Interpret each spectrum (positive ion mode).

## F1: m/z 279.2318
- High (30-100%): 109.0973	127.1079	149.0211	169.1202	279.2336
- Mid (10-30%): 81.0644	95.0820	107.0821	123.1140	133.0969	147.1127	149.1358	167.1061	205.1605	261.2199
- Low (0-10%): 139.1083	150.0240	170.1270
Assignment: Tentative composition C18H31O2+. Much of the strong signal is not assigned to this ion. Retention 282 s.

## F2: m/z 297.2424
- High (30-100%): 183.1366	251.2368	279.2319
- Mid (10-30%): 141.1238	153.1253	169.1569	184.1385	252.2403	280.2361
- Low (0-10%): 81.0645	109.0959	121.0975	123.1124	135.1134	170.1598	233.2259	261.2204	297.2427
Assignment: C18H33O3+; most likely C18H32O3 as [M+H]+. No structure assigned. (p = 0.85). Retention 284 s.
Peaks:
  153.1253 C10H17O+
  169.1569 C11H21O+
  183.1366 C11H19O2+
  233.2259 C17H29+
  251.2368 C17H31O+
  261.2204 C18H29O+
  279.2319 C18H31O2+
  297.2427 C18H33O3+ (precursor)

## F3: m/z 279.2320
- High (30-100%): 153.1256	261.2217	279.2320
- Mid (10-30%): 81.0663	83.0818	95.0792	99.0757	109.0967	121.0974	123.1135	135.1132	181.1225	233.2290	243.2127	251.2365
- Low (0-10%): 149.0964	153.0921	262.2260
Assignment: Ion formula C18H31O2+; adduct and structure open. This scan alone may not settle the call. Retention 285 s.

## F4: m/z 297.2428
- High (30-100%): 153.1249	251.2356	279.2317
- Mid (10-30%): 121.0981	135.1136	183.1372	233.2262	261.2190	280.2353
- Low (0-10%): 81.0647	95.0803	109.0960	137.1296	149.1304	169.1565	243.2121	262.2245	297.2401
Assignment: C18H33O3+; most likely C18H32O3 as [M+H]+. No structure assigned. (p = 0.85). Retention 285 s.
Peaks:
  149.1304 C11H17+
  169.1565 C11H21O+
  183.1372 C11H19O2+
  233.2262 C17H29+
  243.2121 C18H27+
  251.2356 C17H31O+
  261.2190 C18H29O+
  279.2317 C18H31O2+
  297.2401 C18H33O3+ (precursor)

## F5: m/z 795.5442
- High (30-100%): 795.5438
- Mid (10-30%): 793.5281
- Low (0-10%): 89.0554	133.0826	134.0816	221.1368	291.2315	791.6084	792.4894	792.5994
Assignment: Tentative composition C39H80NaO14+. Another ion of the same compound would help confirm this. Retention 286 s.

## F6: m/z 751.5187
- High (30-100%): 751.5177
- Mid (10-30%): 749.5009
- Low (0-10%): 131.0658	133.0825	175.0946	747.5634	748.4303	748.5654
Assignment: Ion formula C37H76NaO13+; adduct and structure open. Another ion of the same compound would help confirm this. Retention 287 s.

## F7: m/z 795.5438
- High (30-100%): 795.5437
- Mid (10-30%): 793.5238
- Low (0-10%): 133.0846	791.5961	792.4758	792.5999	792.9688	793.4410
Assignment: Tentative composition C39H80NaO14+. Another ion of the same compound would help confirm this. Retention 287 s.

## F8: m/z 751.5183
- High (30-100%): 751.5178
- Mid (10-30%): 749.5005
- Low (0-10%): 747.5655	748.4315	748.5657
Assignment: Ion formula C37H76NaO13+; adduct and structure open. Another ion of the same compound would help confirm this. Retention 288 s.

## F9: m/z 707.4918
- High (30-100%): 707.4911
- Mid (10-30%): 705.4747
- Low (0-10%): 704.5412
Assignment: Ion formula C35H72NaO12+; adduct and structure open. Another ion of the same compound would help confirm this. Retention 288 s.

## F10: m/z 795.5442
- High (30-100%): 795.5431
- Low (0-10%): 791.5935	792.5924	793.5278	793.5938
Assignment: Tentative composition C39H80NaO14+. Another ion of the same compound would help confirm this. Retention 288 s.

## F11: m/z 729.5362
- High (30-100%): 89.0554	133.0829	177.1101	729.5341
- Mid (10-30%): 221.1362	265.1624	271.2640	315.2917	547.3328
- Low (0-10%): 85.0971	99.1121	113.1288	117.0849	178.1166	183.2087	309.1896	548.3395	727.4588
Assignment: Tentative composition C37H77O13+. This scan alone may not settle the call. Retention 290 s.

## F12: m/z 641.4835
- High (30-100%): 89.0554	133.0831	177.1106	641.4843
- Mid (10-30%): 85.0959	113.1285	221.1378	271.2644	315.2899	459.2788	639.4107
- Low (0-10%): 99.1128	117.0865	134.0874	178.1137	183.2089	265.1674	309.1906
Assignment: Tentative composition C33H69O11+. This scan alone may not settle the call. Retention 290 s.

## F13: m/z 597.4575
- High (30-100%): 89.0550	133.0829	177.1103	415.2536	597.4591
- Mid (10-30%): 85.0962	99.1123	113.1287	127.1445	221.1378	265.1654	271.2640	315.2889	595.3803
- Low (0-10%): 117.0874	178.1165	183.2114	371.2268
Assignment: C31H65O10+; most likely C31H64O10 as [M+H]+. No structure assigned. Retention 290 s.

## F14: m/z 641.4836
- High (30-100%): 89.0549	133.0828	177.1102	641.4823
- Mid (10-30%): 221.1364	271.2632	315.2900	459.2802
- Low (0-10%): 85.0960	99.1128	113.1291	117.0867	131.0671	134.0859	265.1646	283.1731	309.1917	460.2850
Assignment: Tentative composition C33H69O11+. This scan alone may not settle the call. Retention 291 s.

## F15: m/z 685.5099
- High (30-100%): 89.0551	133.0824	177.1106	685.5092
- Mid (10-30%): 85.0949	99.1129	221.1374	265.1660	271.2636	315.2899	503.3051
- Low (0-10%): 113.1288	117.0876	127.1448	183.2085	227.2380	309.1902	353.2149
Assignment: Ion formula C35H73O12+; adduct and structure open. Retention 291 s.

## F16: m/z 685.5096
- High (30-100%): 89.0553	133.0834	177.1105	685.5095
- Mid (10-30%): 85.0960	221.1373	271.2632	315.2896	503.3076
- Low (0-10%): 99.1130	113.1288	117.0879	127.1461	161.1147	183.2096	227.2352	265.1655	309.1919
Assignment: Ion formula C35H73O12+; adduct and structure open. Retention 292 s.

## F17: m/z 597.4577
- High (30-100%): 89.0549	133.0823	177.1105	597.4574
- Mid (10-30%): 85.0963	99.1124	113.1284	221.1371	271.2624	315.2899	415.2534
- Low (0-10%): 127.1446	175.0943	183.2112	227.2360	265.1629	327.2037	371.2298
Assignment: C31H65O10+; most likely C31H64O10 as [M+H]+. No structure assigned. Retention 292 s.

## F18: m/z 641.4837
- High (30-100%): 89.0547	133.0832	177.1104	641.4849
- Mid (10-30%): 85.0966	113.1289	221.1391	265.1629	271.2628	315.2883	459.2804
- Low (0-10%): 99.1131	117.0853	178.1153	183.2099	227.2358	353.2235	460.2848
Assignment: Tentative composition C33H69O11+. This scan alone may not settle the call. Retention 292 s.

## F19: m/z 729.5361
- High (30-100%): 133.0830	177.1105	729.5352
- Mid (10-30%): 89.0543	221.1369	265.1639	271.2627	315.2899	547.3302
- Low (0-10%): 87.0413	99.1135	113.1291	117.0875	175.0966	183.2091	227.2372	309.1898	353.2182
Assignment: Ion formula C37H77O13+; adduct and structure open. Likely class: Organooxygen compounds. (p = 0.96). Retention 292 s.
Peaks:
  175.0966 C8H15O4+
  177.1105 C8H17O4+
  183.2091 C13H27+
  221.1369 C10H21O5+
  227.2372 C15H31O+
  265.1639 C12H25O6+
  271.2627 C17H35O2+
  309.1898 C14H29O7+
  315.2899 C19H39O3+
  353.2182 C16H33O8+
  547.3302 C24H51O13+
  729.5352 C37H77O13+ (precursor)

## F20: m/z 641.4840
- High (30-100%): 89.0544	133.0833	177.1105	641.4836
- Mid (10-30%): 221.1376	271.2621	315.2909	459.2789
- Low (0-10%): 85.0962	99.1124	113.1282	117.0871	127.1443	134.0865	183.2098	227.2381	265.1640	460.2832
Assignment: Ion formula C33H69O11+; adduct and structure open. Retention 293 s.

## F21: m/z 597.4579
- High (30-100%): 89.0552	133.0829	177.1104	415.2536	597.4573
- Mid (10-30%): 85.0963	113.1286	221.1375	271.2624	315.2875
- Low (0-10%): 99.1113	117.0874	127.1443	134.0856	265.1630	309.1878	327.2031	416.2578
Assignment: C31H65O10+; most likely C31H64O10 as [M+H]+. No structure assigned. Retention 293 s.

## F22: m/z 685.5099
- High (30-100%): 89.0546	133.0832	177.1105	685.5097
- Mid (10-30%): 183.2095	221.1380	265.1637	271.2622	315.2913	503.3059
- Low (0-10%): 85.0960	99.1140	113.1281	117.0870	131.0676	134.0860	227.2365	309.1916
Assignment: Ion formula C35H73O12+; adduct and structure open. (p = 0.98). Retention 293 s.
Peaks:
  177.1105 C8H17O4+
  183.2095 C13H27+
  221.1380 C10H21O5+
  227.2365 C15H31O+
  265.1637 C12H25O6+
  271.2622 C17H35O2+
  309.1916 C14H29O7+
  315.2913 C19H39O3+
  503.3059 C22H47O12+
  685.5097 C35H73O12+ (precursor)

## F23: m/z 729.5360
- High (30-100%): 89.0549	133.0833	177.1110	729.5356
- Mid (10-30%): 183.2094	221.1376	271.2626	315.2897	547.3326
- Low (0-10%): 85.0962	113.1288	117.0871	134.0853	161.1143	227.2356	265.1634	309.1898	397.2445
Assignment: Ion formula C37H77O13+; adduct and structure open. Retention 294 s.

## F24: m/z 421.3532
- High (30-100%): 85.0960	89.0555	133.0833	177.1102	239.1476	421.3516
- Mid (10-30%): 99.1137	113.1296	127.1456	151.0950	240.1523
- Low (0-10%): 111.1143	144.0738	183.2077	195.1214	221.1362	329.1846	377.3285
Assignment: Ion formula C23H49O6+; adduct and structure open. This scan alone may not settle the call. Much of the strong signal is not assigned to this ion. Retention 295 s.

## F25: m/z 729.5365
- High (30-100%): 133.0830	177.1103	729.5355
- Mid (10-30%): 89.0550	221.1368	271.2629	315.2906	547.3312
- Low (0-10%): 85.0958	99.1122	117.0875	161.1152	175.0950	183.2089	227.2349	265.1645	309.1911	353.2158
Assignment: Ion formula C37H77O13+; adduct and structure open. (p = 0.96). Retention 295 s.
Peaks:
  161.1152 C8H17O3+
  175.0950 C8H15O4+
  177.1103 C8H17O4+
  183.2089 C13H27+
  221.1368 C10H21O5+
  227.2349 C15H31O+
  265.1645 C12H25O6+
  271.2629 C17H35O2+
  309.1911 C14H29O7+
  315.2906 C19H39O3+
  353.2158 C16H33O8+
  547.3312 C24H51O13+
  729.5355 C37H77O13+ (precursor)

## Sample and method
Species: Homo sapiens
Acquired on: maXis
Run details: clinical group: healthy; material: skin
Data set: DrugMetabolism
Repository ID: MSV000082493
